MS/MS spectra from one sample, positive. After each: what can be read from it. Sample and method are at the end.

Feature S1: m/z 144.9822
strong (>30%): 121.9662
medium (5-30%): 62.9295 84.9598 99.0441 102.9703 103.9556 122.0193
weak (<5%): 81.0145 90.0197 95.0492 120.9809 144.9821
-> Reads as inorganic or metal-containing ion. It comes off at 4.7 min.

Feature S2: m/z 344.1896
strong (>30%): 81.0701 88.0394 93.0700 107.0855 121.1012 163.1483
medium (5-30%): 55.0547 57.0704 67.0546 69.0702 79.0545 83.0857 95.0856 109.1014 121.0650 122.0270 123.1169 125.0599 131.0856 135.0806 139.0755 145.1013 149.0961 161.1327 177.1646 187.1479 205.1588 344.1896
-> Ion C17H30NO4S+, likely [M+H]+ of C17H29NO4S; structure open. It comes off at 4.7 min.

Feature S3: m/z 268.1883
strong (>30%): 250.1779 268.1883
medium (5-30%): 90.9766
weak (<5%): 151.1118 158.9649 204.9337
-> Losses from the precursor: H2O to 250.1779. No confident formula. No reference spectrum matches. It comes off at 4.7 min.

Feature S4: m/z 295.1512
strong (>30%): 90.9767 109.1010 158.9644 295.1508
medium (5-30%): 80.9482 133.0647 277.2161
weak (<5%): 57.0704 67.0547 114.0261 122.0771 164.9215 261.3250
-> Tentative composition C14H24NaO5+. This ion alone may not settle the call. Much of the strong signal is not assigned to this ion. It comes off at 4.8 min.

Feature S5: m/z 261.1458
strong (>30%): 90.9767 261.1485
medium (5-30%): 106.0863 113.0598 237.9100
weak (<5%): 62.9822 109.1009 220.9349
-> Low-mass fragments fit 113.0598 C6H9O2+, 106.0863 C4H12NO2+. No confident formula. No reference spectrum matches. It comes off at 4.8 min.

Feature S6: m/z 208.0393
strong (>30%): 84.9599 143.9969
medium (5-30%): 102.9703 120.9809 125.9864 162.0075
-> Reads as calcium adduct ion (CaC7H10N3O2+). It comes off at 4.8 min.

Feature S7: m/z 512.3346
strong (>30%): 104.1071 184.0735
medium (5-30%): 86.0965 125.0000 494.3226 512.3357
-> A weak lead: LPC 16:0;O, C24H50NO8P, [M+H]+. It comes off at 4.8 min.

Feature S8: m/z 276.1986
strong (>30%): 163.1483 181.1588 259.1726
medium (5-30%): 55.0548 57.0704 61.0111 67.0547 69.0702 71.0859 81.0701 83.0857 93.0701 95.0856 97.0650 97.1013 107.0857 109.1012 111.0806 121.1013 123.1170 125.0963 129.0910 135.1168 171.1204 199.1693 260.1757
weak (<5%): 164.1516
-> Losses from the precursor: NH3 to 259.1726. Low-mass fragments fit 97.1013 C7H13+, 83.0857 C6H11+, 69.0702 C5H9+, 57.0704 C4H9+, 55.0548 C4H7+. Formula candidates: C14H30NO2S+ 0.81. Top candidate: [M+H]+ of C14H29NO2S. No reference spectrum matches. It comes off at 4.8 min.
